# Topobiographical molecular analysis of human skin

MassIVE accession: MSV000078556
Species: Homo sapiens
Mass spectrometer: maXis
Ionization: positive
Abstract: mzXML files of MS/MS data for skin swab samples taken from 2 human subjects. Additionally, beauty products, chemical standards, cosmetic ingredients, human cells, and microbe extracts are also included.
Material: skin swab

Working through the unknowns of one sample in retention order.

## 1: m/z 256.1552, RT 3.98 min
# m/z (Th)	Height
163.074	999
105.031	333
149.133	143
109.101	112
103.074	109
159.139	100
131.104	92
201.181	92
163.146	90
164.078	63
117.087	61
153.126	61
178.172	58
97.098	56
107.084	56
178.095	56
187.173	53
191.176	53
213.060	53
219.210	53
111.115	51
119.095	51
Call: Ion C13H22NO4+, likely [M+NH4]+ of C13H18O4; structure open. A better scan would help confirm this.
Peak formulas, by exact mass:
  163.146: C12H19+ (loss of CH3NO4)
  163.074: C10H11O2+ (loss of C3H11NO2)
  159.139: C9H19O2+ (loss of C4H3NO2)
  153.126: C10H17O+
  149.133: C11H17+
  131.104: C7H15O2+
  111.115: C8H15+
  109.101: C8H13+
  107.084: C8H11+
  105.031: C7H5O+
  103.074: C5H11O2+

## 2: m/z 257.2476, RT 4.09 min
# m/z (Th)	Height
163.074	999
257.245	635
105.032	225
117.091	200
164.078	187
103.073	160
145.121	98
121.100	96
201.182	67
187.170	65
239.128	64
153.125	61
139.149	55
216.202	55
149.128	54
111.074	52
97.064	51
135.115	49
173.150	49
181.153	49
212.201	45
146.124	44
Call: Best ion formula, uncertain: C16H33O2+. A better scan would help confirm this.

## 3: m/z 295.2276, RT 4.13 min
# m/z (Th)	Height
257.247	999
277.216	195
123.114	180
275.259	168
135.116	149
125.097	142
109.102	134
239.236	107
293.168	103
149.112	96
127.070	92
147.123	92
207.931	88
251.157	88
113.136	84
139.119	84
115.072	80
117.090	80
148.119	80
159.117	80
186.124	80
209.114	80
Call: Best ion formula, uncertain: C18H31O3+. A better scan would help confirm this. Some main peaks are unassigned, so the spectrum may be mixed.

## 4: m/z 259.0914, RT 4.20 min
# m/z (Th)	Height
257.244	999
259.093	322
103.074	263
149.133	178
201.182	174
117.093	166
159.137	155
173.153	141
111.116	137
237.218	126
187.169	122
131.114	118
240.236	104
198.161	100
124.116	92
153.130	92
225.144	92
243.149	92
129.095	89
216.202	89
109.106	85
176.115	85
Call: Best ion formula, uncertain: C13H16NaO4+. This ion alone may not settle the call. Some main peaks are unassigned, so the spectrum may be mixed.

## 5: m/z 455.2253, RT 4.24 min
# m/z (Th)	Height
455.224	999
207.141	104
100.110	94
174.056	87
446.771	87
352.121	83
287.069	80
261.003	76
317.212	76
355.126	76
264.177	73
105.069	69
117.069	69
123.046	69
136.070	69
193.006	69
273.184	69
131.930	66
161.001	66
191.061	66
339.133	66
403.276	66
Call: Composition C21H36NaO9+; not identified further. This ion alone may not settle the call.

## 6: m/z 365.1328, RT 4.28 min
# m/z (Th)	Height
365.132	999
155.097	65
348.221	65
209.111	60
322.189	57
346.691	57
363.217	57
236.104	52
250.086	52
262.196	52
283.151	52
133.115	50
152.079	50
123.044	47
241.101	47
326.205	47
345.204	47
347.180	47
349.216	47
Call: Best ion formula, uncertain: C20H22NaO5+. This ion alone may not settle the call.

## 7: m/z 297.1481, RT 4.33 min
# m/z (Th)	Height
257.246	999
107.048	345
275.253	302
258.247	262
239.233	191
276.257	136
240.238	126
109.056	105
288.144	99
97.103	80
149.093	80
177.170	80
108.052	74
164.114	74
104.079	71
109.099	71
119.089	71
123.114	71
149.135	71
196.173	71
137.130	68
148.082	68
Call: Composition C19H21O3+; not identified further. A better scan would help confirm this. Some main peaks are unassigned, so the spectrum may be mixed.

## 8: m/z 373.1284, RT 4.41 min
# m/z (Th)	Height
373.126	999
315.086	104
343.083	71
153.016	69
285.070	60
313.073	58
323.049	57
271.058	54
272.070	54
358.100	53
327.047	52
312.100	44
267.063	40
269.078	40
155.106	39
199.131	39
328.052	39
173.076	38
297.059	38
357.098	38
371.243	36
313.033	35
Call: Best ion formula, uncertain: C20H21O7+.

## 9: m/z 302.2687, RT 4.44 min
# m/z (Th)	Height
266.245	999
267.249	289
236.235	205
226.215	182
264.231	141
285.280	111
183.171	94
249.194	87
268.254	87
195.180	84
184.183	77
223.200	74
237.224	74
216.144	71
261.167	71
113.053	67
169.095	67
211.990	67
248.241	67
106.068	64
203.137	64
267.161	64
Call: Best ion formula, uncertain: C17H36NO3+.
Peak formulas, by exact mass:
  266.245: C17H32NO+ (loss of 2 H2O)
  236.235: C16H30N+ (loss of CH6O3)
  226.215: C14H28NO+ (loss of C3H8O2)
  183.171: C12H23O+

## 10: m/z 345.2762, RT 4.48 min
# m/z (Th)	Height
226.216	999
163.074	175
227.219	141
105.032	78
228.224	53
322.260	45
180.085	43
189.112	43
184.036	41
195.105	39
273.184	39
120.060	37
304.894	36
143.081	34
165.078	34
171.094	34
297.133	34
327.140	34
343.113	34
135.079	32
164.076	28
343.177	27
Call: [M+H]+ of C18H36N2O4; probably CCCCCCCCCCCC(=O)NCCN(CCO)CC(=O)O or a near isomer.
Structure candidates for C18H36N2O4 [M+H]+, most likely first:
  CCCCCCCCCCCC(=O)NCCN(CCO)CC(=O)O 74%
  something else 26%
Peak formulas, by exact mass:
  226.216: C14H28NO+
  189.112: C9H17O4+
  163.074: C10H11O2+
  105.032: C7H5O+

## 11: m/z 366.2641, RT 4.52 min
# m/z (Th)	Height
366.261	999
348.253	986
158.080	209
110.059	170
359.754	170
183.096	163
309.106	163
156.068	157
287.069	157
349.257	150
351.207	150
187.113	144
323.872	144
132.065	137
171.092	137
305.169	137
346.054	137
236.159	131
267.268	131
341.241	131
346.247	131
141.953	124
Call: Best ion formula, uncertain: C21H36NO4+.

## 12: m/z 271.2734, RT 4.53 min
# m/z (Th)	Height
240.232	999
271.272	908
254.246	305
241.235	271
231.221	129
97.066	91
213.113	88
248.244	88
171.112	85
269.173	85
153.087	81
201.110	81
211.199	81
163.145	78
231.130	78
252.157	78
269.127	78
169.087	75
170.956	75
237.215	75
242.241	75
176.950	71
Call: [M+H]+ of C16H34N2O; a weak lead is putrescine-C12:0, CCCCCCCCCCCC(=O)NCCCCN or something close to it. A better scan would help confirm this.
Peak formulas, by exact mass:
  271.272: C16H35N2O+ precursor
  254.246: C16H32NO+ (loss of NH3)
  240.232: C15H30NO+ (loss of CH5N)
  97.066: C6H9O+

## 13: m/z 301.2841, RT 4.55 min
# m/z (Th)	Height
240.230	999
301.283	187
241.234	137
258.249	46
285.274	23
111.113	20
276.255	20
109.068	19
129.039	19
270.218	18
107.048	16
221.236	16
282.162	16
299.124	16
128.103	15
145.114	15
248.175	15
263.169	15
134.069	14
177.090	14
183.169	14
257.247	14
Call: Ion C17H37N2O2+, likely [M+H]+ of C17H36N2O2; structure open. A better scan would help confirm this.
Structure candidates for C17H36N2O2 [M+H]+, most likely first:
  lauramidopropyl dimethylamine oxide, CCCCCCCCCCCC(=O)NCCC[N+](C)(C)[O-] 40%
  something else 60%
Peak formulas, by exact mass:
  301.283: C17H37N2O2+ precursor
  240.230: C15H30NO+ (loss of C2H7NO)

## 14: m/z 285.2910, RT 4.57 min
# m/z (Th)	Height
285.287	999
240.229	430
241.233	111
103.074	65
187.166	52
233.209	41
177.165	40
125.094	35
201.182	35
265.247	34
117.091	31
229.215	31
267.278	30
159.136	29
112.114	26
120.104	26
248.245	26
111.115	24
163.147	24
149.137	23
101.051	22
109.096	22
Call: Best ion formula, uncertain: C17H37N2O+. A better scan would help confirm this.
Structure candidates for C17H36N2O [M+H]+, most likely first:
  N-[2-(dimethylamino)ethyl]tridecanamide, CCCCCCCCCCCCC(=O)NCCN(C)C 9%
  N-[3-(Dimethylamino)propyl]dodecanamide, CCCCCCCCCCCC(=O)NCCCN(C)C 8%
  N-[3-(ethylamino)propyl]dodecanamide, CCCCCCCCCCCC(=O)NCCCNCC 4%
  something else 79%
Peak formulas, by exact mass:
  285.287: C17H37N2O+ precursor
  267.278: C17H35N2+ (loss of H2O)
  240.229: C15H30NO+ (loss of C2H7N)
  125.094: C8H13O+
  111.115: C8H15+

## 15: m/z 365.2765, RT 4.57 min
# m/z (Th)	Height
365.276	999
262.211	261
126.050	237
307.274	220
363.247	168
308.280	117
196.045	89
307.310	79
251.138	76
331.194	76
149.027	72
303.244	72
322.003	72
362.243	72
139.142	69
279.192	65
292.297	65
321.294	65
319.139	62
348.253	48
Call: [M+Na]+ of C19H38N2O3; probably Lauramidopropyl betaine, CCCCCCCCCCCC(=O)NCCC[N+](C)(C)CC(=O)[O-] or a near isomer. A better scan would help confirm this.
Structure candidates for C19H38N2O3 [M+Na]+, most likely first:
  Lauramidopropyl betaine, CCCCCCCCCCCC(=O)NCCC[N+](C)(C)CC(=O)[O-] 74%
  something else 26%
Peak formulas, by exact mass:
  365.276: C19H38N2NaO3+ precursor
  348.253: C19H35NNaO3+ (loss of NH3)
  279.192: C15H28NaO3+ (loss of C4H10N2)
  262.211: C15H29NNaO+
  251.138: C11H20N2NaO3+
  126.050: C4H9NNaO2+

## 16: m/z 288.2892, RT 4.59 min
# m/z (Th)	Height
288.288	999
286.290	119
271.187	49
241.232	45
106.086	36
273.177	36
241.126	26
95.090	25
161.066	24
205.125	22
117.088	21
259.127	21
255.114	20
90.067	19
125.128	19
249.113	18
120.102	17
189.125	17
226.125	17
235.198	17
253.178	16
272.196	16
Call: Best ion formula, uncertain: C17H38NO2+. A better scan would help confirm this.

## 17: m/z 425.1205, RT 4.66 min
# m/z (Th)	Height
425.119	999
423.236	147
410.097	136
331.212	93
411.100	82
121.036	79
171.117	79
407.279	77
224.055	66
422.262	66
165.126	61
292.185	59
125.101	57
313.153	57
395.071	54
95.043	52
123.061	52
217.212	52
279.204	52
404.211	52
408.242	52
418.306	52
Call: Best ion formula, uncertain: C21H22NaO8+.

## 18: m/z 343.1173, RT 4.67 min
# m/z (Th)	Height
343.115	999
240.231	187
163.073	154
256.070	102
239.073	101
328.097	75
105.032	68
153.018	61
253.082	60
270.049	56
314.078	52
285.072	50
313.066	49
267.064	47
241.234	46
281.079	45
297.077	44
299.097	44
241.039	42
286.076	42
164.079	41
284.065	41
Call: Best ion formula, uncertain: C19H19O6+.

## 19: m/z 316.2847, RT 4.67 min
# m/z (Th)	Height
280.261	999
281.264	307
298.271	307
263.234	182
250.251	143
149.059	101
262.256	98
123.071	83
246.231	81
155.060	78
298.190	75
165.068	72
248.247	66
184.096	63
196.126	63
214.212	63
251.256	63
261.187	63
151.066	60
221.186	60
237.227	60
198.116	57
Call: Ion C18H38NO3+, likely [M+H]+ of C18H37NO3; structure open.
Peak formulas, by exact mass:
  298.271: C18H36NO2+ (loss of H2O)
  280.261: C18H34NO+ (loss of 2 H2O)
  263.234: C18H31O+ (loss of 2 H2O + NH3)
  250.251: C17H32N+ (loss of CH6O3)

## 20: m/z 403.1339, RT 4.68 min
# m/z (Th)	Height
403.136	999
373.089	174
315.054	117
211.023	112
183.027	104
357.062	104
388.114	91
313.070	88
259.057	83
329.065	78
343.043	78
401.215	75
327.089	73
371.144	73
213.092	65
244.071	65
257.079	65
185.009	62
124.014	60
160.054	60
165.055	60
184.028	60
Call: Best ion formula, uncertain: C21H23O8+. A better scan would help confirm this.

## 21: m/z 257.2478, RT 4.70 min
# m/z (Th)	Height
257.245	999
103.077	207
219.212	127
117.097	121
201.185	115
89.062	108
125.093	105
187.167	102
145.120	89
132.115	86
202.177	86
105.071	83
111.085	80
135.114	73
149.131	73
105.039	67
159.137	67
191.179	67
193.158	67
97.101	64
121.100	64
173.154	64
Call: Best ion formula, uncertain: C16H33O2+.

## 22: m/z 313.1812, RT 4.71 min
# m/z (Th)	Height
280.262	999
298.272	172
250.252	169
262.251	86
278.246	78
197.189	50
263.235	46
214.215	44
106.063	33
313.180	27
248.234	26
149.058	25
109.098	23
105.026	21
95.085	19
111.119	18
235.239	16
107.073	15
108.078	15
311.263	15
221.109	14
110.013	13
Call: Best ion formula, uncertain: C15H30NaO3S+. This ion alone may not settle the call. Some main peaks are unassigned, so the spectrum may be mixed.
